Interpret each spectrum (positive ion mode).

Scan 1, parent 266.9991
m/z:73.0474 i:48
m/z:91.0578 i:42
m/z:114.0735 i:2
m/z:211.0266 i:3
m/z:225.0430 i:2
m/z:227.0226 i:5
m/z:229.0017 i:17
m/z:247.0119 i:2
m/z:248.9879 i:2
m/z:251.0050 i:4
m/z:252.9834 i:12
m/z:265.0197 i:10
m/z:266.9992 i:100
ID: Likely metal adduct ion. (p = 0.59). tR 8 s.

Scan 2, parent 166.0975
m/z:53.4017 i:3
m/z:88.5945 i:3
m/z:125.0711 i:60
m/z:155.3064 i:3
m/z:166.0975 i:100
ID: Ion formula C8H12N3O+; adduct and structure open. A better scan would help confirm this. (p = 0.97). tR 12 s.
Peak formulas, by exact mass: 125.0711 C6H9N2O+ (loss of C2H3N) | 166.0975 precursor

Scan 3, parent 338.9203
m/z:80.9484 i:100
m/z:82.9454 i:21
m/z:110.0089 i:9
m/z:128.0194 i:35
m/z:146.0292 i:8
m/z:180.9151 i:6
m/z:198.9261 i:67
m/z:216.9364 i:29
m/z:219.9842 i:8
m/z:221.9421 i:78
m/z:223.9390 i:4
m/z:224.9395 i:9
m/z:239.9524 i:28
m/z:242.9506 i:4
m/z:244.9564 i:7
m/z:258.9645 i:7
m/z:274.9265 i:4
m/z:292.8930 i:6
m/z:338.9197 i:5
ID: Likely inorganic or metal-containing ion. (p = 0.65). tR 35 s.

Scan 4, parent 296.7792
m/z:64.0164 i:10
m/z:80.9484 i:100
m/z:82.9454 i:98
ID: Likely inorganic or metal-containing ion. (p = 0.80). tR 40 s.

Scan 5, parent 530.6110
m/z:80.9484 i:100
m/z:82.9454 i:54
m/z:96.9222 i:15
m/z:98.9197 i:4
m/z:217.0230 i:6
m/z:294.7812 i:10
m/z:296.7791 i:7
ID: Likely inorganic or metal-containing ion. (p = 0.80). tR 42 s.

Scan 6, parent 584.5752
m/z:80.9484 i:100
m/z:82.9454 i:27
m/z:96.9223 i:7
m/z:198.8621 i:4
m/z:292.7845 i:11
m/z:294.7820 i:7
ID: Likely inorganic or metal-containing ion. (p = 0.80). tR 44 s.

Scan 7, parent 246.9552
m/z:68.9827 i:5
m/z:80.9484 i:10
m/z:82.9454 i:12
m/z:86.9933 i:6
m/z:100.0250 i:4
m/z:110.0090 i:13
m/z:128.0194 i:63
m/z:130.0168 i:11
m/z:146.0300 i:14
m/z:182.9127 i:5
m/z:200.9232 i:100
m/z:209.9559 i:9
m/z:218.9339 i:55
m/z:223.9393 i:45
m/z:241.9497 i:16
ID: Likely inorganic or metal-containing ion. (p = 0.80). tR 44 s.

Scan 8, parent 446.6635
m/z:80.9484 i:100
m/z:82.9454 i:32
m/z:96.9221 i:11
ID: Likely inorganic or metal-containing ion. (p = 0.80). tR 45 s.

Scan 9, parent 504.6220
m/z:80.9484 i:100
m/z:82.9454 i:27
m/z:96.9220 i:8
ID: Likely inorganic or metal-containing ion. (p = 0.80). tR 46 s.

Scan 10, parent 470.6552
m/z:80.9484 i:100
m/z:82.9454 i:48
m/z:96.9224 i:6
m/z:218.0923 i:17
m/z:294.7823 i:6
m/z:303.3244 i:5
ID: Likely inorganic or metal-containing ion. (p = 0.80). tR 46 s.

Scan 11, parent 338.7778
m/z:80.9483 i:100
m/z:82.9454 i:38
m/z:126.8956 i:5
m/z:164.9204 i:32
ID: Likely inorganic or metal-containing ion. (p = 0.80). tR 46 s.

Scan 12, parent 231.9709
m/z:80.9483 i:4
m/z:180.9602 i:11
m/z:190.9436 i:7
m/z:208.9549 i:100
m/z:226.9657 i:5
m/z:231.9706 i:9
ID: Likely inorganic or metal-containing ion. (p = 0.80). tR 47 s.

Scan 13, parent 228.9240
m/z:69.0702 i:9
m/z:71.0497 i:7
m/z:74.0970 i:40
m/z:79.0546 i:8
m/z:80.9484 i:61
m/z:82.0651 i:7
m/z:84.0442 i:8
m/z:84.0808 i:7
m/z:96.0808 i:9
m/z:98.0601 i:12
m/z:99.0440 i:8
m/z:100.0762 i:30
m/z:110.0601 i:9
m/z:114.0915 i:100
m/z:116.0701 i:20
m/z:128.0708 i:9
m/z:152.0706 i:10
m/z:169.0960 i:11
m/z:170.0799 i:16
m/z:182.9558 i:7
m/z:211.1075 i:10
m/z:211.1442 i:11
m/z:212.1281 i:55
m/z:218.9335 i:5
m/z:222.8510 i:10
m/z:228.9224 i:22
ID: Likely inorganic or metal-containing ion. A better scan would help confirm this. (p = 0.78). tR 47 s.

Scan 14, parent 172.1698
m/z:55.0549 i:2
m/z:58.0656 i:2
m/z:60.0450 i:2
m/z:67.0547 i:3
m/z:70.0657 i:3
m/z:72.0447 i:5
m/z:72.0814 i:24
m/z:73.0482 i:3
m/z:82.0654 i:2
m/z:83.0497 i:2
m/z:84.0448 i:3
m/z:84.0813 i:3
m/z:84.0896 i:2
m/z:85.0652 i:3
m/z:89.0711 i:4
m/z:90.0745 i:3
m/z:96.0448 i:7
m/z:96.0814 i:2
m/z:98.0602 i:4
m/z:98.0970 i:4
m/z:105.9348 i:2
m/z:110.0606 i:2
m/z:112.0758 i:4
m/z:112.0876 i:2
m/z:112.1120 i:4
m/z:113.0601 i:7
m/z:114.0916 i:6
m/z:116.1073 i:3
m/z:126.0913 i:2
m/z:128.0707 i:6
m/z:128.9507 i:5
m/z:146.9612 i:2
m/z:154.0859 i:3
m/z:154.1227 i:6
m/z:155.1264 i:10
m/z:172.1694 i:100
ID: C10H22NO+; most likely C10H21NO as [M+H]+. No structure assigned. tR 48 s.

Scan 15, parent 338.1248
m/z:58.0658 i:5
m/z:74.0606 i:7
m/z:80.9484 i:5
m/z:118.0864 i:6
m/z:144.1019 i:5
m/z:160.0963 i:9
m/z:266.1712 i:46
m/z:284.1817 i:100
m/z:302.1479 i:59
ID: Mass differences fit HCl to 302.1479. By mass alone: 144.1019 C7H14NO2+, 118.0864 C5H12NO2+, 74.0606 C3H8NO+. tR 50 s.

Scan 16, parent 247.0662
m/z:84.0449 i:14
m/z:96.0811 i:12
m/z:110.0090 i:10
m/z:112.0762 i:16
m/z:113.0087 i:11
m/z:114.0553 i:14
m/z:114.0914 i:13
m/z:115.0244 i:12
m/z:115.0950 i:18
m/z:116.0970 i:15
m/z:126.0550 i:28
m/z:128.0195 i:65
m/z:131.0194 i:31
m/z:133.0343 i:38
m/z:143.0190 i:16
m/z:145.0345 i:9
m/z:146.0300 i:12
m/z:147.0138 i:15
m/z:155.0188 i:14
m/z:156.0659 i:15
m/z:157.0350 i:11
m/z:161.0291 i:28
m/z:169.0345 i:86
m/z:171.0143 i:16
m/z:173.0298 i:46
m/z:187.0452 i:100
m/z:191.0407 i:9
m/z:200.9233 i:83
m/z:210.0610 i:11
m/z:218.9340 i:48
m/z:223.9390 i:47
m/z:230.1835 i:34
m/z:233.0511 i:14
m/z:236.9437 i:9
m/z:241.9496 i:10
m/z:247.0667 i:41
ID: Mass differences fit C2H4O2 to 187.0452, C5H8O4 to 115.0244. tR 52 s.

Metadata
Source given for the study: environmental samples
MS platform: Q Exactive HF
Preparation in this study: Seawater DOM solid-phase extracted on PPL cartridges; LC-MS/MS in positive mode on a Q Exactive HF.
Sample metadata: extract: PPL solid-phase extraction; setting: incubation experiment E1; material: seawater dissolved organic matter; method: LC-MS/MS positive mode, Q Exactive HF
Dataset: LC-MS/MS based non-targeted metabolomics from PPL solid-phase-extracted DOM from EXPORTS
Keywords: DOM, LC-MS/MS
